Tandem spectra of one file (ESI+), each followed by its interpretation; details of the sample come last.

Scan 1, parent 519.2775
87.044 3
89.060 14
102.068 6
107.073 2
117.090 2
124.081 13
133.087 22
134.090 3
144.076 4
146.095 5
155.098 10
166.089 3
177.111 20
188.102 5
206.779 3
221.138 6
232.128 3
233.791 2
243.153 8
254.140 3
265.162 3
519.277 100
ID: Best ion formula, uncertain: C25H43O11+. A better scan would help confirm this. Retention time: 3.9 min.
Structure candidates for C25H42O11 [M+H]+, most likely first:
15% O=Cc1ccc(OCCOCCOCCOCCOCCOCCOCCOCCOCCO)cc1
85% not listed

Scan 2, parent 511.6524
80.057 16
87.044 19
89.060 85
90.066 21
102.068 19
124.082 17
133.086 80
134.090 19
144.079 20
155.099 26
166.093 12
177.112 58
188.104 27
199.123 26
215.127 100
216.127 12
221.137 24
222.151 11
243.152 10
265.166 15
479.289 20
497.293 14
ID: By mass alone: 89.060 C4H9O2+, 87.044 C4H7O2+. Commonly read as 89.060 (polyethylene glycol unit), though other structures fit. Retention time: 3.9 min.

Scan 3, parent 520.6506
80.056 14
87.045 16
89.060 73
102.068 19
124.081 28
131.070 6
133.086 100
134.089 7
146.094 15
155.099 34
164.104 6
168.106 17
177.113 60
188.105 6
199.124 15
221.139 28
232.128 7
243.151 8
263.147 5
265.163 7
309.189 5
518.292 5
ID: By mass alone: 89.060 C4H9O2+. Commonly read as 89.060 (polyethylene glycol unit), though other structures fit. Retention time: 3.9 min.

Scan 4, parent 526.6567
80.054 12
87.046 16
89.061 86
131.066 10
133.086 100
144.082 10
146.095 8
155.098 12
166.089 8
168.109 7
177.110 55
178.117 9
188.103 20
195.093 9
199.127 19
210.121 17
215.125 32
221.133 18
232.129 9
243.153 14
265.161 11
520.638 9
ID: Unknown. Retention time: 3.9 min.

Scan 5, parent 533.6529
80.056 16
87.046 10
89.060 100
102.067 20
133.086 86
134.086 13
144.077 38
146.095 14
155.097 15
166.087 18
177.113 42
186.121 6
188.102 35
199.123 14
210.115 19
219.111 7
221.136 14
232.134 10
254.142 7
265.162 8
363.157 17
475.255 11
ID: By mass alone: 146.095 C10H12N+, 89.060 C4H9O2+. Commonly read as 89.060 (polyethylene glycol unit), though other structures fit. Retention time: 3.9 min.

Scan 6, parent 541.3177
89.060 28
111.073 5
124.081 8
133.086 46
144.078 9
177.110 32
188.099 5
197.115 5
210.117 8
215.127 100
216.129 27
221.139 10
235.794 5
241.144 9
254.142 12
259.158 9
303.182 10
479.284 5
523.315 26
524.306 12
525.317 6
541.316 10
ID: C25H49O12+; most likely C25H48O12 as [M+H]+. No structure assigned. A better scan would help confirm this. Retention time: 3.9 min.
Structure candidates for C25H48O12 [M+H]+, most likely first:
14% O=C(O)CCCCCCCC(=O)OCCOCCOCCOCCOCCOCCOCCOCCO (in silico)
86% not listed

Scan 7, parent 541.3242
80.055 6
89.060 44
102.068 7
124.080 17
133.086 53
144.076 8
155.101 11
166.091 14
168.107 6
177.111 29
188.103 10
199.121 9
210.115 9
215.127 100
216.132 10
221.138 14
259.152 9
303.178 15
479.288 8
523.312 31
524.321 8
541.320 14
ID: Precursor loses H2O to 523.312. C25H49O12+; most likely C25H48O12 as [M+H]+. No structure assigned. A better scan would help confirm this. Retention time: 3.9 min.
Structure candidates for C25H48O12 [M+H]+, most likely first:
15% O=C(O)CCCCCCCC(=O)OCCOCCOCCOCCOCCOCCOCCOCCO (in silico)
85% not listed

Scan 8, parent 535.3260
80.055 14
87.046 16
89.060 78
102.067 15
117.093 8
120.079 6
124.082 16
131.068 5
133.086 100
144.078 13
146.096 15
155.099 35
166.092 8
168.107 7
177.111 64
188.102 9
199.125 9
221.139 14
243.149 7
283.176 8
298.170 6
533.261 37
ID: By mass alone: 146.096 C10H12N+, 89.060 C4H9O2+. Commonly read as 89.060 (polyethylene glycol unit), though other structures fit. Retention time: 4.0 min.

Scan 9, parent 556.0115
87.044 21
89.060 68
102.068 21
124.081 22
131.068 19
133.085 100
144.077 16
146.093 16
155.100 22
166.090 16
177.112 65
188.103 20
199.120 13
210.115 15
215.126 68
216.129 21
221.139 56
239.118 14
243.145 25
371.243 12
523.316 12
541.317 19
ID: By mass alone: 89.060 C4H9O2+, 87.044 C4H7O2+. Commonly read as 89.060 (polyethylene glycol unit), though other structures fit. Retention time: 4.0 min.

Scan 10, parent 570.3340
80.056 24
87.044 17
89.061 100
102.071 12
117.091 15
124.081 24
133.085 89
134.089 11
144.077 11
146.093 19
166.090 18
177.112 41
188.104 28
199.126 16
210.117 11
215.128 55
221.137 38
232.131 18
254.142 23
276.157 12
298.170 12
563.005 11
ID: By mass alone: 117.091 C6H13O2+, 87.044 C4H7O2+. Retention time: 4.0 min.

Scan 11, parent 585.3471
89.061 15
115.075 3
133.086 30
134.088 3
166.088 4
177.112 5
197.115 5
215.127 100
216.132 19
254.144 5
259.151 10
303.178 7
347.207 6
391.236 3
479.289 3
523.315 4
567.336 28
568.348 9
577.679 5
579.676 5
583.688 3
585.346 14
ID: Precursor loses H2O to 567.336. C27H53O13+; most likely C27H52O13 as [M+H]+. No structure assigned. A better scan would help confirm this. Retention time: 4.0 min.
Structure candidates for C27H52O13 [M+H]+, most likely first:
7% O=C(O)CCCCCCCC(=O)OCCOCCOCCOCCOCCOCCOCCOCCOCCO (in silico)
5% C#CCOCCOCCOCCOCCOCCOCCOCCOCCOCCOCCOCCOCCO
88% not listed

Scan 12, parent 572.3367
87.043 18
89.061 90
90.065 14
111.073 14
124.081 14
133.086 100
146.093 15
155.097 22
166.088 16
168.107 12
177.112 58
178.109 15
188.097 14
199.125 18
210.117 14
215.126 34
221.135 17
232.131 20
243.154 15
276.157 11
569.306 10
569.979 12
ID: [M+H]+ of C24H49N3O12; best candidate, uncertain: [N-]=[N+]=NCCOCCOCCOCCOCCOCCOCCOCCOCCOCCOCCOCCO. A better scan would help confirm this. Retention time: 4.0 min.
Structure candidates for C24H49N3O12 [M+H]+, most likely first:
69% [N-]=[N+]=NCCOCCOCCOCCOCCOCCOCCOCCOCCOCCOCCOCCO
31% not listed

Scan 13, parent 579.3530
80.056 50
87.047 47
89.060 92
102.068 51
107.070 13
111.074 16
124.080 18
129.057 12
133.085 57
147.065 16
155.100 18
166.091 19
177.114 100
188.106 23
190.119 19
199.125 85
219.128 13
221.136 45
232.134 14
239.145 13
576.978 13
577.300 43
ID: Best ion formula, uncertain: C32H51O9+. A better scan would help confirm this. Retention time: 4.0 min.

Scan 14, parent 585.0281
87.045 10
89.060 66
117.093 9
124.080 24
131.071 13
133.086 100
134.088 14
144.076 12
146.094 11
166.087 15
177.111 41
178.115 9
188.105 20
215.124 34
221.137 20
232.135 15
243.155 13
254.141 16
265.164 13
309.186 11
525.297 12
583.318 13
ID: By mass alone: 144.076 C5H10N3O2+, 89.060 C4H9O2+, 87.045 C4H7O2+. Commonly read as 89.060 (polyethylene glycol unit), though other structures fit. Retention time: 4.0 min.

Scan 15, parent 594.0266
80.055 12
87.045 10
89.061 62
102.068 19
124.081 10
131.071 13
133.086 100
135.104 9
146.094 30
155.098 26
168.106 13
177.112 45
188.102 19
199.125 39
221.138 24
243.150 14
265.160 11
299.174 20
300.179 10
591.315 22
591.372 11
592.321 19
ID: By mass alone: 131.071 C6H11O3+, 87.045 C4H7O2+. Retention time: 4.0 min.

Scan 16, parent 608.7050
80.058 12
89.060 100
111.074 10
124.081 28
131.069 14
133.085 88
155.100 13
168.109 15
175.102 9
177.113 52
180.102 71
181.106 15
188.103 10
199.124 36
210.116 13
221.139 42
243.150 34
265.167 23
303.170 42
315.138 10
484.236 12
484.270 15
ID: By mass alone: 89.060 C4H9O2+. Commonly read as 89.060 (polyethylene glycol unit), though other structures fit. Retention time: 4.1 min.

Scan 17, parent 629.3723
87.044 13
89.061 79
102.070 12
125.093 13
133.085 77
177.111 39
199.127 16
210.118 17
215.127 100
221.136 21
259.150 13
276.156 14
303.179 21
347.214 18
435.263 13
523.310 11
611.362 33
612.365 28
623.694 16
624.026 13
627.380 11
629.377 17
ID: Precursor loses H2O to 611.362. Best ion formula, uncertain: C29H57O14+. A better scan would help confirm this. Retention time: 4.1 min.
Structure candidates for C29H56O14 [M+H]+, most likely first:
24% C#CCOCCOCCOCCOCCOCCOCCOCCOCCOCCOCCOCCOCCOCCO
76% not listed

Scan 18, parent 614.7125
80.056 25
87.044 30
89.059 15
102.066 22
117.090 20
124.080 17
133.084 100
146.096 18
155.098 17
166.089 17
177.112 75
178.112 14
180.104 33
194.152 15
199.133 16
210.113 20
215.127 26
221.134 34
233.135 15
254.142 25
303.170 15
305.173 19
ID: By mass alone: 146.096 C10H12N+, 102.066 C3H8N3O+, 87.044 C4H7O2+. Retention time: 4.1 min.

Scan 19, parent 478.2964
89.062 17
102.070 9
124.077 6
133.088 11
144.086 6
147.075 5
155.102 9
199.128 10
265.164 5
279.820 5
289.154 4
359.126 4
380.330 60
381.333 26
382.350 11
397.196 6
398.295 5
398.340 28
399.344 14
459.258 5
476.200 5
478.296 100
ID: Precursor loses SO3 to 398.340. Best ion formula, uncertain: C27H44NO4S+. A better scan would help confirm this. Retention time: 4.1 min.

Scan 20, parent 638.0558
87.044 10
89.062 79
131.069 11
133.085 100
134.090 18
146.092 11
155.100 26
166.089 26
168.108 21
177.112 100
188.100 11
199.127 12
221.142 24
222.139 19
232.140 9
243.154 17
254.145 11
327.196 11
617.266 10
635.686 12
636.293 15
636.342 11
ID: By mass alone: 146.092 C5H12N3O2+, 87.044 C4H7O2+. Retention time: 4.1 min.

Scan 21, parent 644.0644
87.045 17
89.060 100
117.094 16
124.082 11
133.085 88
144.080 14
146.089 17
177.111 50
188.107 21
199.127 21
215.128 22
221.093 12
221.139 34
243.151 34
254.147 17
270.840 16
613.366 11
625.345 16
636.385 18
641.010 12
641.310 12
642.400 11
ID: By mass alone: 144.080 C10H10N+, 89.060 C4H9O2+. Commonly read as 89.060 (polyethylene glycol unit), though other structures fit. Retention time: 4.1 min.

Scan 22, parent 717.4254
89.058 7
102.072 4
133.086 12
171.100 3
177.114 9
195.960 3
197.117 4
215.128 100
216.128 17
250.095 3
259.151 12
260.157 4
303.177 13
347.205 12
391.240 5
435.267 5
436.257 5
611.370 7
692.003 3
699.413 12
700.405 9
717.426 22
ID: Precursor loses H2O to 699.413. Best ion formula, uncertain: C33H65O16+. A better scan would help confirm this. Retention time: 4.1 min.

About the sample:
Source: Homo sapiens
Acquired on: maXis impact HD
Preparation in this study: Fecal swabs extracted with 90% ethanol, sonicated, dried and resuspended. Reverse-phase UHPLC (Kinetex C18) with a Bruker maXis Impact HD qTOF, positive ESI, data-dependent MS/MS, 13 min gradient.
Material: stool (fecal swab)
Extract: 90% ethanol-water
Method: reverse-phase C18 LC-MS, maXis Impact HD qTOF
Title: American Gut Phase 1 - Metabolomics
